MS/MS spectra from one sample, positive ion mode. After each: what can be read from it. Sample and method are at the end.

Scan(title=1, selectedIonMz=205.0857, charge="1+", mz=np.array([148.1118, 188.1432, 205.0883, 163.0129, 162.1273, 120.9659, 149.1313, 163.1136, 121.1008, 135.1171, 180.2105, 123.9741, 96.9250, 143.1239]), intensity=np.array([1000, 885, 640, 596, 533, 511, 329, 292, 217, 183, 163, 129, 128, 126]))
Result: Tentative composition C12H13O3+. This scan alone may not settle the call. Elutes at 4689 s.

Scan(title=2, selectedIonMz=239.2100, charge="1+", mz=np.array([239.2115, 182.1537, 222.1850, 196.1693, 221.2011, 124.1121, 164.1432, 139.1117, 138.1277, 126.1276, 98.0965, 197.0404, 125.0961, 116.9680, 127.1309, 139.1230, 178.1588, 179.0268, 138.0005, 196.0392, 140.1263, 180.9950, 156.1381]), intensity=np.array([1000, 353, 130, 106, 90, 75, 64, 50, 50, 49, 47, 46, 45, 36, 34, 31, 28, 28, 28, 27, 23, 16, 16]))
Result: Ion C14H27N2O+, likely [M+H]+ of C14H26N2O; structure open. Confidence 0.71. Elutes at 4690 s.
Fragment ions: 98.0965 C6H12N+ (loss of C8H15NO); 124.1121 C8H14N+ (loss of C6H13NO); 125.0961 C8H13O+ (loss of C6H14N2); 126.1276 C8H16N+ (loss of C6H11NO); 138.1277 C9H16N+ (loss of C5H11NO); 139.1117 C9H15O+ (loss of C5H12N2); 139.1230 C8H15N2+ (loss of C6H12O); 156.1381 C9H18NO+ (loss of C5H9N); 164.1432 C11H18N+ (loss of C3H9NO); 178.1588 C12H20N+ (loss of C2H7NO); 182.1537 C11H20NO+ (loss of C3H7N); 196.1693 C12H22NO+ (loss of C2H5N); 221.2011 C14H25N2+ (loss of H2O); 222.1850 C14H24NO+ (loss of NH3); 239.2115 C14H27N2O+ (precursor)

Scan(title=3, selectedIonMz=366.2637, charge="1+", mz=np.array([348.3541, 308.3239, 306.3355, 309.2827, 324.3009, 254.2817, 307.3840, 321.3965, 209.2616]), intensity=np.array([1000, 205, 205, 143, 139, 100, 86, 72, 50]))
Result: Tentative composition C21H36NO4+. This scan alone may not settle the call. Some main peaks are unassigned, so the spectrum may be mixed. Elutes at 4692 s.

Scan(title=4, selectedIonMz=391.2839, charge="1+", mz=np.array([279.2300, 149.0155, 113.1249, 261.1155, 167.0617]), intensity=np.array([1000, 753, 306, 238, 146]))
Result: Tentative composition C24H39O4+. This scan alone may not settle the call. Some main peaks are unassigned, so the spectrum may be mixed. Elutes at 4694 s.

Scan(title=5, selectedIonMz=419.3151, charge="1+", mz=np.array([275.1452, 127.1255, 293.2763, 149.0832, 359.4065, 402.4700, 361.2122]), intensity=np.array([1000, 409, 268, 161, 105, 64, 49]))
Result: Tentative composition C26H43O4+. This scan alone may not settle the call. Some main peaks are unassigned, so the spectrum may be mixed. Elutes at 4700 s.

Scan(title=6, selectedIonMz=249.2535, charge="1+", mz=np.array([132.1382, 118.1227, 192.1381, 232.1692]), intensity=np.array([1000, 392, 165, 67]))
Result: Small ions: 132.1382 C7H18NO+, 118.1227 C6H16NO+. Elutes at 4709 s.

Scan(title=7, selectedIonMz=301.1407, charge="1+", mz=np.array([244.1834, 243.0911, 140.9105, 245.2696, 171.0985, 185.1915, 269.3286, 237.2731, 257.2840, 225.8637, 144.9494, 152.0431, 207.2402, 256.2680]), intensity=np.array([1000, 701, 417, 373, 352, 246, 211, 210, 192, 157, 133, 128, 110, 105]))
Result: Tentative composition C16H22NaO4+. Another ion of the same compound would help confirm this. Elutes at 4710 s.

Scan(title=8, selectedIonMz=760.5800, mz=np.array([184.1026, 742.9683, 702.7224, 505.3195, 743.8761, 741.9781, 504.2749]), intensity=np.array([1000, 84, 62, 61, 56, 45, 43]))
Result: Tentative composition C42H83NO8P+. This scan alone may not settle the call. Elutes at 4711 s.

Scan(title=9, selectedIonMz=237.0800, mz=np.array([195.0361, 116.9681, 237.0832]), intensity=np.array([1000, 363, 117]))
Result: Probably not a sample metabolite as such: calcium adduct ion, CaC8H21O3S+. Confidence 0.93. Elutes at 4715 s.

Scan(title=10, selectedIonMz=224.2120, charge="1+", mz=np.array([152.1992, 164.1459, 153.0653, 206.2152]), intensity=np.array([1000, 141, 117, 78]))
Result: Composition C13H26N3+; not identified further. This scan alone may not settle the call. Some main peaks are unassigned, so the spectrum may be mixed. Elutes at 4717 s.

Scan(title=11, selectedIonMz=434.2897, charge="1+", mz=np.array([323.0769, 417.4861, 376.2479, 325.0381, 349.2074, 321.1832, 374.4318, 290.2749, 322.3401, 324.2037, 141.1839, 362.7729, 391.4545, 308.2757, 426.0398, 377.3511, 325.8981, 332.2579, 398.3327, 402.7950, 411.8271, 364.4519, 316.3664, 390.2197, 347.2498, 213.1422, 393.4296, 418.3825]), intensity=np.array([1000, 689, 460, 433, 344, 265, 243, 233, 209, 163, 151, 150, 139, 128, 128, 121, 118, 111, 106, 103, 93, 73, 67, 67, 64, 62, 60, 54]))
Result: Tentative composition C25H40NO5+. Some main peaks are unassigned, so the spectrum may be mixed. Elutes at 4719 s.

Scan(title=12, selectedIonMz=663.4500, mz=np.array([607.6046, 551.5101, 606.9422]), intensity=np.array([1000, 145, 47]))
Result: Composition C42H64O4P+; not identified further. This scan alone may not settle the call. Some main peaks are unassigned, so the spectrum may be mixed. Elutes at 4725 s.

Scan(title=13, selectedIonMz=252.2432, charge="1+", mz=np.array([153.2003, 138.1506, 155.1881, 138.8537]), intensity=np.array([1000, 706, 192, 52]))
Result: Composition C15H30N3+; not identified further. This scan alone may not settle the call. Some main peaks are unassigned, so the spectrum may be mixed. Elutes at 4729 s.

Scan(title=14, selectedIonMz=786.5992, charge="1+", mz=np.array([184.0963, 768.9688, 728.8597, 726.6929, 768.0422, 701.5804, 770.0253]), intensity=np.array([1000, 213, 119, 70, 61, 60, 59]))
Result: Tentative composition C44H85NO8P+. Confidence 0.68. Elutes at 4732 s.
Fragment ions: 184.0963 C9H14NO3+

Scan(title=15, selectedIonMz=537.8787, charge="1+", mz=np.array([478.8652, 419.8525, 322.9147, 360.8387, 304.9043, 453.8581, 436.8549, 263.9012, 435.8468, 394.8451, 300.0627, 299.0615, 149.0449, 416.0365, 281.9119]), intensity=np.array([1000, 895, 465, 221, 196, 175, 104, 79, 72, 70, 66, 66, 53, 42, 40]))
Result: Likely inorganic or metal-containing ion. Confidence 0.80. Elutes at 4734 s.

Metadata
Organism: Homo sapiens
Mass spectrometer: LTQ Orbitrap Velos
Treatment: mock infection
Time: 12 h
Method: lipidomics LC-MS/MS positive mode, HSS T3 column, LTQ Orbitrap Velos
Material: primary human airway epithelial cells
Dataset: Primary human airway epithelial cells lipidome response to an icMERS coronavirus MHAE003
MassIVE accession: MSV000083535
